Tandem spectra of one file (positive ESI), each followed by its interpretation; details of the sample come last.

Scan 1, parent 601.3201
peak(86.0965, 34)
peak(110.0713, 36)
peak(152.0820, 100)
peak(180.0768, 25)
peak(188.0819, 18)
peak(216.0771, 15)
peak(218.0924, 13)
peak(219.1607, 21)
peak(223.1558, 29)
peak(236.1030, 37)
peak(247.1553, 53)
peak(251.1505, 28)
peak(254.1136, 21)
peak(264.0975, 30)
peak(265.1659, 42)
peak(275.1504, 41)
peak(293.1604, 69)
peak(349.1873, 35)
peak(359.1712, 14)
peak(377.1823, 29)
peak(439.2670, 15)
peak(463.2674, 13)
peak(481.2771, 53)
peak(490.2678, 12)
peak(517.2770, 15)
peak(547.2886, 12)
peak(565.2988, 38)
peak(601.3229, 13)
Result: Tentative composition C26H45N6O10+. (p = 0.56). Retention time: 1.7 min.
Peaks: 86.0965 C5H12N+; 110.0713 C5H8N3+; 152.0820 C7H10N3O+; 180.0768 C8H10N3O2+; 188.0819 C10H10N3O+; 216.0771 C11H10N3O2+; 218.0924 C11H12N3O2+; 219.1607 C12H19N4+; 223.1558 C11H19N4O+; 236.1030 C11H14N3O3+; 251.1505 C12H19N4O2+; 254.1136 C11H16N3O4+; 264.0975 C12H14N3O4+; 359.1712 C17H27O8+; 439.2670 C20H35N6O5+ (loss of C6H10O5); 490.2678 C24H36N5O6+ (loss of C2H9NO4); 547.2886 C26H39N6O7+ (loss of 3 H2O); 565.2988 C26H41N6O8+ (loss of 2 H2O); 601.3229 C26H45N6O10+ precursor

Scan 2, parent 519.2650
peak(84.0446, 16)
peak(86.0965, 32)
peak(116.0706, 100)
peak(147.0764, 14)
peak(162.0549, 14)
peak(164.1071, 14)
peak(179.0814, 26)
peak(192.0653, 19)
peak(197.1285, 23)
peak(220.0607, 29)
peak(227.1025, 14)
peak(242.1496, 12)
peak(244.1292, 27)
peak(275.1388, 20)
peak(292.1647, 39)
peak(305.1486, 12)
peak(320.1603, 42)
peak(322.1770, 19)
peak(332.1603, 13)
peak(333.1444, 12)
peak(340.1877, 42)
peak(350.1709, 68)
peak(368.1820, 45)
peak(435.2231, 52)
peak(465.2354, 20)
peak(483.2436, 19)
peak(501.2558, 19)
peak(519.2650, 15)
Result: Tentative composition C22H39N4O10+. (p = 0.52). Retention time: 1.7 min.
Peaks: 84.0446 C4H6NO+; 86.0965 C5H12N+; 116.0706 C5H10NO2+; 147.0764 C5H11N2O3+; 162.0549 C9H8NO2+; 164.1071 C10H14NO+; 179.0814 C9H11N2O2+; 192.0653 C10H10NO3+; 197.1285 C10H17N2O2+; 220.0607 C11H10NO4+; 227.1025 C10H15N2O4+; 242.1496 C11H20N3O3+; 244.1292 C10H18N3O4+; 275.1388 C15H19N2O3+; 292.1647 C15H22N3O3+; 320.1603 C18H24O5+•; 322.1770 C16H24N3O4+ (loss of C6H15NO6); 332.1603 C19H24O5+•; 340.1877 C16H26N3O5+ (loss of C6H13NO5); 350.1709 C19H26O6+•; 368.1820 C17H26N3O6+ (loss of C5H13NO4); 465.2354 C22H33N4O7+ (loss of 3 H2O); 483.2436 C22H35N4O8+ (loss of 2 H2O); 501.2558 C22H37N4O9+ (loss of H2O); 519.2650 C22H39N4O10+ precursor
Possible structures for C22H38N4O10 [M+H]+ (probability): 0.12 CC(C)CC(NC(=O)C(CCC(N)=O)NCC(=O)C(O)C(O)C(O)CO)C(=O)N1CCCC1C(=O)O (in silico); 0.88 not listed

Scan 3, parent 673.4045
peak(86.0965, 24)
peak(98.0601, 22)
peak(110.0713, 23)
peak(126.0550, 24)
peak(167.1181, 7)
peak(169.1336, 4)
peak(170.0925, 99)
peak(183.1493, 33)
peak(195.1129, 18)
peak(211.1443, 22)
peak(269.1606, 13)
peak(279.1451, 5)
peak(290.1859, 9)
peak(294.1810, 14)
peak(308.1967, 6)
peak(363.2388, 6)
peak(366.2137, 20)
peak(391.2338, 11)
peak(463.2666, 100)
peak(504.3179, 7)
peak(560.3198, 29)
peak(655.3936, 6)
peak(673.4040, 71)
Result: Low-mass fragments fit 167.1181 C9H15N2O+, 126.0550 C6H8NO2+, 110.0713 C5H8N3+, 98.0601 C5H8NO+, 86.0965 C5H12N+. Retention time: 1.8 min.

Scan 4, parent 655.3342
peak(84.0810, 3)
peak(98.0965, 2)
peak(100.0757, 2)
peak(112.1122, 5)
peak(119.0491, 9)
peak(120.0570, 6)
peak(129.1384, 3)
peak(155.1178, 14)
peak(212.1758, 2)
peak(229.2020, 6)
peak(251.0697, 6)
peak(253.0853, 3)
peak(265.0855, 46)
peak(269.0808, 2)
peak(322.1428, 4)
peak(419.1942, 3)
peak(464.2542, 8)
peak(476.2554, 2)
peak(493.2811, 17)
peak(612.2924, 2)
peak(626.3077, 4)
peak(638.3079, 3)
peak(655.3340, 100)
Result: Likely formula C34H46N4O9 ([M+H]+, ion C34H47N4O9+). (p = 0.89). Retention time: 1.6 min.
Peaks: 84.0810 C5H10N+; 98.0965 C6H12N+; 100.0757 C5H10NO+; 112.1122 C7H14N+; 119.0491 C8H7O+; 120.0570 C8H8O+•; 129.1384 C7H17N2+; 155.1178 C8H15N2O+; 212.1758 C11H22N3O+; 229.2020 C11H25N4O+; 251.0697 C16H11O3+; 253.0853 C16H13O3+; 265.0855 C17H13O3+; 269.0808 C16H13O4+; 464.2542 C27H34N3O4+ (loss of C7H13NO5); 476.2554 C28H34N3O4+ (loss of C6H13NO5); 493.2811 C28H37N4O4+ (loss of C6H10O5); 612.2924 C32H42N3O9+ (loss of C2H5N); 626.3077 C33H44N3O9+ (loss of CH3N); 638.3079 C34H44N3O9+ (loss of NH3); 655.3340 C34H47N4O9+ precursor

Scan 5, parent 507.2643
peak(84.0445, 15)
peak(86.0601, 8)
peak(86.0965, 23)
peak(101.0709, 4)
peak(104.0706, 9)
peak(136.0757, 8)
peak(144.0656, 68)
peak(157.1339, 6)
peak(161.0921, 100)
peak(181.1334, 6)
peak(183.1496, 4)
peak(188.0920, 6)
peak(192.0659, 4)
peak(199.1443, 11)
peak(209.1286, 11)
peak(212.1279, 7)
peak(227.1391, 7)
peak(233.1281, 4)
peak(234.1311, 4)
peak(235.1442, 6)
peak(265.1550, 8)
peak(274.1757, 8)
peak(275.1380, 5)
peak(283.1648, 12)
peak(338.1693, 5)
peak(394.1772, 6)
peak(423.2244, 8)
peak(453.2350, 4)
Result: Low-mass fragments fit 161.0921 C6H13N2O3+, 157.1339 C8H17N2O+, 144.0656 C6H10NO3+, 136.0757 C8H10NO+, 104.0706 C4H10NO2+, 86.0965 C5H12N+, 86.0601 C4H8NO+, 84.0445 C4H6NO+. Retention time: 1.7 min.

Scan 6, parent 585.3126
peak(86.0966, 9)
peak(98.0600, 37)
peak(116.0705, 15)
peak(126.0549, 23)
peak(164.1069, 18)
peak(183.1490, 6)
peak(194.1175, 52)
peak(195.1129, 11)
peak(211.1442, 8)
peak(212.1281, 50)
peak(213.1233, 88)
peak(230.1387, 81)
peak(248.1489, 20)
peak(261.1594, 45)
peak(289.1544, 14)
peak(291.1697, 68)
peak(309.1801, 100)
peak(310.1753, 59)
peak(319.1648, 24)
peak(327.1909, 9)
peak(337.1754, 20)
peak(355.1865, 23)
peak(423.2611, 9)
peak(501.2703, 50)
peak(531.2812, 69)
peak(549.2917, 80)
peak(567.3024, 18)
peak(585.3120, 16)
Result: Likely formula C27H44N4O10 ([M+H]+, ion C27H45N4O10+). (p = 0.88). Retention time: 1.7 min.
Peaks: 86.0966 C5H12N+; 98.0600 C5H8NO+; 116.0705 C5H10NO2+; 126.0549 C6H8NO2+; 164.1069 C10H14NO+; 183.1490 C10H19N2O+; 194.1175 C11H16NO2+; 195.1129 C10H15N2O2+; 211.1442 C11H19N2O2+; 212.1281 C11H18NO3+; 213.1233 C10H17N2O3+; 230.1387 C11H20NO4+; 248.1489 C11H22NO5+; 261.1594 C15H21N2O2+; 289.1544 C16H21N2O3+; 291.1697 C16H23N2O3+; 309.1801 C16H25N2O4+; 310.1753 C15H24N3O4+; 319.1648 C17H23N2O4+; 327.1909 C16H27N2O5+; 337.1754 C17H25N2O5+; 355.1865 C17H27N2O6+; 423.2611 C21H35N4O5+ (loss of C6H10O5); 531.2812 C27H39N4O7+ (loss of 3 H2O); 549.2917 C27H41N4O8+ (loss of 2 H2O); 567.3024 C27H43N4O9+ (loss of H2O); 585.3120 C27H45N4O10+ precursor
Possible structures for C27H44N4O10 [M+H]+ (probability): 0.11 CC(C)CC(NCC(=O)C(O)C(O)C(O)CO)C(=O)N1CCCC1C(=O)N1CCCC1C(=O)N1CCCC1C(=O)O (in silico); 0.03 CCC(C)C(NCC(=O)C(O)C(O)C(O)CO)C(=O)N1CCCC1C(=O)N1CCCC1C(=O)N1CCCC1C(=O)O (in silico); 0.86 not listed

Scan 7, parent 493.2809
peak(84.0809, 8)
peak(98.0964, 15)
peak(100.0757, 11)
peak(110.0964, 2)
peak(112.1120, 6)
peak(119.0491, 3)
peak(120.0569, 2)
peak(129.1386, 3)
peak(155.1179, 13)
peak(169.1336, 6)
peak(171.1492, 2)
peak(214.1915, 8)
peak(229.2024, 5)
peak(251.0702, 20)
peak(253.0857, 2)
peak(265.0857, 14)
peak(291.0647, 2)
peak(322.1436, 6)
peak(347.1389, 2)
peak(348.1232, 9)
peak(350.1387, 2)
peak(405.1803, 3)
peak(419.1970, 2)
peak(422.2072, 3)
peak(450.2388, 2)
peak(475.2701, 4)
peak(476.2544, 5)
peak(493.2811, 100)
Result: [M+H]+ of C28H36N4O4; a weak lead is O=C1C2c3cc(ccc3OC2c2ccc(O)cc2)C2CC(O)=NCCCN1CCCCNCCCN2 or something close to it. (p = 0.50). Retention time: 2.0 min.
Peaks: 84.0809 C5H10N+; 98.0964 C6H12N+; 100.0757 C5H10NO+; 110.0964 C7H12N+; 112.1120 C7H14N+; 119.0491 C8H7O+; 120.0569 C8H8O+•; 129.1386 C7H17N2+; 155.1179 C8H15N2O+; 169.1336 C9H17N2O+; 171.1492 C9H19N2O+; 214.1915 C11H24N3O+; 229.2024 C11H25N4O+; 251.0702 C16H11O3+; 253.0857 C16H13O3+; 265.0857 C17H13O3+; 291.0647 C18H11O4+; 322.1436 C20H20NO3+ (loss of C8H17N3O); 347.1389 C21H19N2O3+ (loss of C7H18N2O); 348.1232 C21H18NO4+ (loss of C7H19N3); 350.1387 C21H20NO4+ (loss of C7H17N3); 405.1803 C24H25N2O4+ (loss of C4H12N2); 419.1970 C25H27N2O4+ (loss of C3H10N2); 422.2072 C24H28N3O4+ (loss of C4H9N); 450.2388 C26H32N3O4+ (loss of C2H5N); 475.2701 C28H35N4O3+ (loss of H2O); 476.2544 C28H34N3O4+ (loss of NH3); 493.2811 C28H37N4O4+ precursor
Possible structures for C28H36N4O4 [M+H]+ (probability): 0.28 O=C1C2c3cc(ccc3OC2c2ccc(O)cc2)C2CC(O)=NCCCN1CCCCNCCCN2; 0.17 O=C1CC2NCCCNCCCCN(CCCN1)C(=O)C=Cc1ccc(O)c(c1)Oc1ccc2cc1; 0.05 O=C1CC2NCCCCNCCCN(CCCN1)C(=O)C1c3cc2ccc3OC1c1ccc(O)cc1; 0.04 O=C1CC2NCCCNCCCCN(CCCN1)C(=O)C1c3c(cccc32)OC1c1ccc(O)cc1; 0.46 not listed

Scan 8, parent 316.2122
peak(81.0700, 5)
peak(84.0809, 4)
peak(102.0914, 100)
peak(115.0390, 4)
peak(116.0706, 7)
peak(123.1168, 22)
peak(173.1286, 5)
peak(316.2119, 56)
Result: Likely formula C16H29NO5 ([M+H]+, ion C16H30NO5+). (p = 0.90). Retention time: 1.7 min.
Peaks: 81.0700 C6H9+; 84.0809 C5H10N+; 102.0914 C5H12NO+; 115.0390 C5H7O3+; 116.0706 C5H10NO2+; 123.1168 C9H15+ (loss of C7H15NO5); 316.2119 C16H30NO5+ precursor
Possible structures for C16H29NO5 [M+H]+ (probability): 0.11 COC(=O)CCC(=O)OCCN1C(C)(C)CC(O)CC1(C)C; 0.03 CC1(C)CC(OC(=O)CCCC(=O)O)CC(C)(C)N1CCO (in silico); 0.03 COC(=O)CCC(=O)OC1CC(C)(C)N(CCO)C(C)(C)C1 (in silico); 0.83 not listed

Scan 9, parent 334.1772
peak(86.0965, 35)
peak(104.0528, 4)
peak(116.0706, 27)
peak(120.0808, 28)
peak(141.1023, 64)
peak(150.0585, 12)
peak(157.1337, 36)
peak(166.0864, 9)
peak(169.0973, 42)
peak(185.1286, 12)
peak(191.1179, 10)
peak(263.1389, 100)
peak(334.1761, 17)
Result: [M+H]+ of C17H23N3O4; a weak lead is Ala-Pro-Phe, CC(N)C(=O)N1CCCC1C(=O)NC(Cc1ccccc1)C(=O)O or something close to it. A better scan would help confirm this. (p = 0.60). Retention time: 1.8 min.
Peaks: 86.0965 C5H12N+; 116.0706 C5H10NO2+; 120.0808 C8H10N+; 141.1023 C7H13N2O+ (loss of C10H11NO3); 157.1337 C8H17N2O+ (loss of C9H7NO3); 166.0864 C9H12NO2+ (loss of C8H12N2O2); 169.0973 C8H13N2O2+ (loss of C9H11NO2); 185.1286 C9H17N2O2+ (loss of C8H7NO2); 191.1179 C11H15N2O+ (loss of C6H9NO3); 263.1389 C14H19N2O3+ (loss of C3H5NO); 334.1761 C17H24N3O4+ precursor
Possible structures for C17H23N3O4 [M+H]+ (probability): 0.60 Ala-Pro-Phe, CC(N)C(=O)N1CCCC1C(=O)NC(Cc1ccccc1)C(=O)O; 0.40 not listed

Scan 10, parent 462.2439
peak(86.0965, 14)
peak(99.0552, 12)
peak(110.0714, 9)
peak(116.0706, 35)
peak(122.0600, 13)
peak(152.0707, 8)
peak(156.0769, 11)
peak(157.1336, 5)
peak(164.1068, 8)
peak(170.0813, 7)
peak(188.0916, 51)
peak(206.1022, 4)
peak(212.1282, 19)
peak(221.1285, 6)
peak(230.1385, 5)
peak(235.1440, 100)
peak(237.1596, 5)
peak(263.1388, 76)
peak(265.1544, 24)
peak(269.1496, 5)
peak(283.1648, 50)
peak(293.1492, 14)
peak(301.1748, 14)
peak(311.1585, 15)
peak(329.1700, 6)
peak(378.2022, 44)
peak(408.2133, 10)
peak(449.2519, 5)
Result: Likely formula C20H35N3O9 ([M+H]+, ion C20H36N3O9+). (p = 0.87). Retention time: 1.7 min.
Peaks: 86.0965 C5H12N+; 99.0552 C4H7N2O+; 110.0714 C5H8N3+; 116.0706 C5H10NO2+; 122.0600 C7H8NO+; 152.0707 C8H10NO2+; 156.0769 C6H10N3O2+; 157.1336 C8H17N2O+; 164.1068 C10H14NO+; 170.0813 C8H12NO3+; 188.0916 C8H14NO4+; 206.1022 C8H16NO5+; 212.1282 C11H18NO3+; 221.1285 C12H17N2O2+; 230.1385 C11H20NO4+; 235.1440 C13H19N2O2+; 237.1596 C13H21N2O2+; 265.1544 C14H21N2O3+ (loss of C6H15NO6); 269.1496 C13H21N2O4+ (loss of C7H15NO5); 283.1648 C14H23N2O4+ (loss of C6H13NO5); 301.1748 C14H25N2O5+ (loss of C6H11NO4); 329.1700 C15H25N2O6+ (loss of C5H11NO3); 378.2022 C19H28N3O5+ (loss of CH8O4); 408.2133 C20H30N3O6+ (loss of 3 H2O)
Possible structures for C20H35N3O9 [M+H]+ (probability): 0.07 CC(C)CC(NC(=O)C(C)NCC(=O)C(O)C(O)C(O)CO)C(=O)N1CCCC1C(=O)O (in silico); 0.05 CCC(C)C(NC(=O)C(C)NCC(=O)C(O)C(O)C(O)CO)C(=O)N1CCCC1C(=O)O (in silico); 0.88 not listed

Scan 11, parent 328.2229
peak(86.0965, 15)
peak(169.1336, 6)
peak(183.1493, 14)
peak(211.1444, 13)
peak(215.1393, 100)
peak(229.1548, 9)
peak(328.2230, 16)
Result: [M+H]+ of C16H29N3O4; a weak lead is CCC(C)C(NC(=O)C1CCCN1C(=O)C(N)C(C)C)C(=O)O or something close to it. (p = 0.52). Retention time: 1.9 min.
Peaks: 86.0965 C5H12N+; 169.1336 C9H17N2O+ (loss of C7H13NO3); 183.1493 C10H19N2O+ (loss of C6H11NO3); 211.1444 C11H19N2O2+ (loss of C5H11NO2); 215.1393 C10H19N2O3+ (loss of C6H11NO); 229.1548 C11H21N2O3+ (loss of C5H9NO); 328.2230 C16H30N3O4+ precursor
Possible structures for C16H29N3O4 [M+H]+ (probability): 0.28 Ile-Pro-Val, CCC(C)C(N)C(=O)N1CCCC1C(=O)NC(C(=O)O)C(C)C; 0.14 Leu-Pro-Val, CC(C)CC(N)C(=O)N1CCCC1C(=O)NC(C(=O)O)C(C)C; 0.08 Diprotin B, CC(C)CC(NC(=O)C1CCCN1C(=O)C(N)C(C)C)C(=O)O; 0.06 CCC(C)C(NC(=O)C1CCCN1C(=O)C(N)C(C)C)C(=O)O; 0.44 not listed

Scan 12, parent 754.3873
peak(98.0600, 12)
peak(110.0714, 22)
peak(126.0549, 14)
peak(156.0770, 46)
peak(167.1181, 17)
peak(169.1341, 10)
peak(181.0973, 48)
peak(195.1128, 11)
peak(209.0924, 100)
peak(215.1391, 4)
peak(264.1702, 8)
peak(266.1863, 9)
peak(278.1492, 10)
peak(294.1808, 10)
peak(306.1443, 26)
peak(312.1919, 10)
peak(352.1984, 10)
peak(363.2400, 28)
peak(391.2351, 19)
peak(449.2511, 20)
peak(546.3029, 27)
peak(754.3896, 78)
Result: Likely formula C36H51N9O9 ([M+H]+, ion C36H52N9O9+). (p = 0.76). Retention time: 1.8 min.
Peaks: 98.0600 C5H8NO+; 110.0714 C5H8N3+; 126.0549 C6H8NO2+; 156.0770 C6H10N3O2+; 167.1181 C9H15N2O+; 169.1341 C9H17N2O+; 181.0973 C9H13N2O2+; 195.1128 C10H15N2O2+; 209.0924 C10H13N2O3+; 215.1391 C10H19N2O3+; 264.1702 C14H22N3O2+; 266.1863 C14H24N3O2+; 278.1492 C14H20N3O3+; 294.1808 C15H24N3O3+; 306.1443 C15H20N3O4+; 363.2400 C19H31N4O3+; 546.3029 C26H40N7O6+; 754.3896 C36H52N9O9+ precursor
Possible structures for C36H51N9O9 [M+H]+ (probability): 0.22 CC(C)C(NC(=O)C1CCCN1C(=O)C1CCCN1C(=O)C1CCCN1C(=O)C1CCCN1C(=O)C1CCC(=O)N1)C(=O)NC(Cc1cnc[nH]1)C(=O)O (in silico); 0.78 not listed

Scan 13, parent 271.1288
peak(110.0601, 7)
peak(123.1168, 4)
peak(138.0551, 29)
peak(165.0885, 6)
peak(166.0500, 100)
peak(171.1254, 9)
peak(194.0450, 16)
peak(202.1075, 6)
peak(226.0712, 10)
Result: Tentative composition C12H19N2O5+. (p = 0.52). Retention time: 1.9 min.
Peaks: 110.0601 C6H8NO+ (loss of C6H11NO4); 123.1168 C9H15+ (loss of C3H4N2O5); 138.0551 C7H8NO2+ (loss of C5H11NO3); 166.0500 C8H8NO3+ (loss of C4H11NO2); 194.0450 C9H8NO4+ (loss of C3H11NO); 202.1075 C9H16NO4+ (loss of C3H3NO); 226.0712 C10H12NO5+ (loss of C2H7N)
Possible structures for C12H15NO5 [M+NH4]+ (probability): 0.11 CCOC1Oc2cc(OC)ccc2N(OC)C1=O (in silico); 0.89 not listed

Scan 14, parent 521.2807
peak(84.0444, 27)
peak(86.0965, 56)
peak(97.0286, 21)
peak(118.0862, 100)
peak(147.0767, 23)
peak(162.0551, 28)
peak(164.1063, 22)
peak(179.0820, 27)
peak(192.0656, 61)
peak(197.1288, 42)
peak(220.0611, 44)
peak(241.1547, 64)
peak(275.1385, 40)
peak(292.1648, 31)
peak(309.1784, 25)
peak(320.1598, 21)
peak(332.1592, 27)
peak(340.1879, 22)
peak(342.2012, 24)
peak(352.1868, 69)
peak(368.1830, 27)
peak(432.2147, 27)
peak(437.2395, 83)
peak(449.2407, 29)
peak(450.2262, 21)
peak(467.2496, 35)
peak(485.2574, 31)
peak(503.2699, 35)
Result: Candidate ion formulas, none certain: C22H41N4O10+ (score 0.21, explains 91%). Precursor loses H2O to 503.2699, 3 H2O to 467.2496. Low-mass fragments fit 147.0767 C5H11N2O3+, 118.0862 C5H12NO2+, 97.0286 C5H5O2+, 86.0965 C5H12N+, 84.0444 C4H6NO+. Retention time: 1.6 min.

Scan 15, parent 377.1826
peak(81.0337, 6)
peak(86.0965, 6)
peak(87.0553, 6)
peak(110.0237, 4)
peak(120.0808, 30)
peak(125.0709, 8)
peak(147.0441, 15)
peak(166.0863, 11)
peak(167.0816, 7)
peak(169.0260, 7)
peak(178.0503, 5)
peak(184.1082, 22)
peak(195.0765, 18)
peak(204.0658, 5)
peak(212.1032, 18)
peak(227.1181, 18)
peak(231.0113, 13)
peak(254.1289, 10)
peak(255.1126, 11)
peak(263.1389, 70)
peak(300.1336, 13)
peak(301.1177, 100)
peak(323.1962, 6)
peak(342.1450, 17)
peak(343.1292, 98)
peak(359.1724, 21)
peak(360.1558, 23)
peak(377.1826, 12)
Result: [M+H]+ of C18H24N4O5; a weak lead is Asn-Pro-Phe, NC(=O)CC(N)C(=O)N1CCCC1C(=O)NC(Cc1ccccc1)C(=O)O or something close to it. (p = 0.60). Retention time: 1.9 min.
Peaks: 81.0337 C5H5O+; 86.0965 C5H12N+; 87.0553 C3H7N2O+; 110.0237 C5H4NO2+; 120.0808 C8H10N+; 125.0709 C6H9N2O+; 147.0441 C9H7O2+; 166.0863 C9H12NO2+; 167.0816 C8H11N2O2+; 178.0503 C9H8NO3+ (loss of C9H17N3O2); 184.1082 C8H14N3O2+ (loss of C10H11NO3); 195.0765 C9H11N2O3+ (loss of C9H14N2O2); 204.0658 C11H10NO3+ (loss of C7H15N3O2); 212.1032 C9H14N3O3+ (loss of C9H11NO2); 227.1181 C14H15N2O+ (loss of C4H10N2O4); 254.1289 C15H16N3O+ (loss of C3H9NO4); 255.1126 C15H15N2O2+ (loss of C3H10N2O3); 263.1389 C14H19N2O3+ (loss of C4H6N2O2); 300.1336 C16H18N3O3+ (loss of C2H7NO2); 301.1177 C16H17N2O4+ (loss of C2H8N2O); 342.1450 C18H20N3O4+ (loss of H2O + NH3); 359.1724 C18H23N4O4+ (loss of H2O); 360.1558 C18H22N3O5+ (loss of NH3); 377.1826 C18H25N4O5+ precursor
Possible structures for C18H24N4O5 [M+H]+ (probability): 0.60 Asn-Pro-Phe, NC(=O)CC(N)C(=O)N1CCCC1C(=O)NC(Cc1ccccc1)C(=O)O; 0.40 not listed

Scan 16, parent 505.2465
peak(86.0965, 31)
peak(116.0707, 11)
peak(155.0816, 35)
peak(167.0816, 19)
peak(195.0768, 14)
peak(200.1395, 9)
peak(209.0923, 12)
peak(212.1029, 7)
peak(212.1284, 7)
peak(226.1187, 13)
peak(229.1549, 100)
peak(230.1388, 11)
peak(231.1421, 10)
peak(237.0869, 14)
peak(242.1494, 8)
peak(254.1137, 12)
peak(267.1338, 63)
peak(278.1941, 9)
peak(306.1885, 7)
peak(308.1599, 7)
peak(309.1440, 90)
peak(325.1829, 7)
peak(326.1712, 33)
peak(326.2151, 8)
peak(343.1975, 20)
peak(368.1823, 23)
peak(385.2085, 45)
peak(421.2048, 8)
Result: Low-mass fragments fit 155.0816 C7H11N2O2+, 116.0707 C5H10NO2+, 86.0965 C5H12N+. Retention time: 1.9 min.

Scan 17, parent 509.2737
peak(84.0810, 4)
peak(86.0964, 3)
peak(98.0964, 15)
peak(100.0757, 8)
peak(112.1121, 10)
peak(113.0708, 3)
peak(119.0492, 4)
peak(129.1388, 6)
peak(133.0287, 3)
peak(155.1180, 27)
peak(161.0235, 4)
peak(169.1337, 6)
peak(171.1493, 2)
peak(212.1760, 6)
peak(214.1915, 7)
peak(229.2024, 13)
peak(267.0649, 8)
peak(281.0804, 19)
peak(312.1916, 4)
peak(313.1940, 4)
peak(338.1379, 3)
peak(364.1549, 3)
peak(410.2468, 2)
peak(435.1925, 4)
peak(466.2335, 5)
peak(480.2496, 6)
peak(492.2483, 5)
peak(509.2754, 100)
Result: Likely formula C28H36N4O5 ([M+H]+, ion C28H37N4O5+). A better scan would help confirm this. (p = 0.91). Retention time: 1.8 min.
Peaks: 84.0810 C5H10N+; 86.0964 C5H12N+; 98.0964 C6H12N+; 100.0757 C5H10NO+; 112.1121 C7H14N+; 113.0708 C5H9N2O+; 119.0492 C8H7O+; 129.1388 C7H17N2+; 133.0287 C8H5O2+; 155.1180 C8H15N2O+; 161.0235 C9H5O3+; 169.1337 C9H17N2O+; 171.1493 C9H19N2O+; 212.1760 C11H22N3O+; 214.1915 C11H24N3O+; 229.2024 C11H25N4O+; 267.0649 C16H11O4+; 281.0804 C17H13O4+; 312.1916 C15H26N3O4+ (loss of C13H11NO); 313.1940 C24H25+ (loss of C4H12N4O5); 338.1379 C20H20NO4+ (loss of C8H17N3O); 364.1549 C22H22NO4+ (loss of C6H15N3O); 435.1925 C25H27N2O5+ (loss of C3H10N2); 466.2335 C26H32N3O5+ (loss of C2H5N); 480.2496 C27H34N3O5+ (loss of CH3N); 492.2483 C28H34N3O5+ (loss of NH3); 509.2754 C28H37N4O5+ precursor

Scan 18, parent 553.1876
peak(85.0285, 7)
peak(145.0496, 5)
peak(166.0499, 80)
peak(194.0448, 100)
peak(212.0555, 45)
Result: [M+NH4]+ of C21H29NO15; a weak lead is DIBOA dihexose, COc1ccc2c(c1)OC(OC1OC(CO)C(O)C(OC3OC(CO)C(O)C(O)C3O)C1O)C(=O)N2O or something close to it. Likely class: Benzoxazines. (p = 0.53). Retention time: 1.8 min.
Peaks: 85.0285 C4H5O2+; 145.0496 C6H9O4+; 166.0499 C8H8NO3+; 194.0448 C9H8NO4+; 212.0555 C9H10NO5+
Possible structures for C21H29NO15 [M+NH4]+ (probability): 0.26 DIBOA dihexose, COc1ccc2c(c1)OC(OC1OC(CO)C(O)C(OC3OC(CO)C(O)C(O)C3O)C1O)C(=O)N2O; 0.13 COc1ccc2c(c1)OC(OC1OC(CO)C(O)C(O)C1O)C(=O)N2OC1OC(CO)C(O)C(O)C1O; 0.05 COc1ccc2c(c1)OC(OC1OC(COC3OC(CO)C(O)C(O)C3O)C(O)C(O)C1O)C(=O)N2O (in silico); 0.03 COc1ccc2c(c1)OC(OC1OC(CO)C(OC3OC(CO)C(O)C(O)C3O)C(O)C1O)C(=O)N2O (in silico); 0.03 DIMBOA + O-Hex-Hex, COc1ccc2c(c1)OC(OC1OC(CO)C(O)C(O)C1OC1OC(CO)C(O)C(O)C1O)C(=O)N2O (in silico); 0.50 not listed

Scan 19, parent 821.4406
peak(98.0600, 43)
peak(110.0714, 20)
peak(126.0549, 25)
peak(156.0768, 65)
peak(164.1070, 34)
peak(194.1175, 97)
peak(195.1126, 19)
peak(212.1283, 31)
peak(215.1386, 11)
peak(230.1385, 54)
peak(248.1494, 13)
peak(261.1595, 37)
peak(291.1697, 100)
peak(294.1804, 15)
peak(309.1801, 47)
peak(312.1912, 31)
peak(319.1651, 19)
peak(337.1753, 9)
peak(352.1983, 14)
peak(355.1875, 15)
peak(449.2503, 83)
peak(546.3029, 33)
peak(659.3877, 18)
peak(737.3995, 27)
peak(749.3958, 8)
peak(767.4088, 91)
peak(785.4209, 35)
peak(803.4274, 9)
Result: Precursor loses 2 H2O to 785.4209, 3 H2O to 767.4088, C6H10O5 to 659.3877. Low-mass fragments fit 156.0768 C6H10N3O2+. Retention time: 1.7 min.

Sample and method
Species: Zea mays
MS platform: Q-Exactive
Preparation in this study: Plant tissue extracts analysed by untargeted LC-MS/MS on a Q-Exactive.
Time: time point T1
Material: seed
Treatment: uninoculated control
Title: Corn Time Laps II
Keywords: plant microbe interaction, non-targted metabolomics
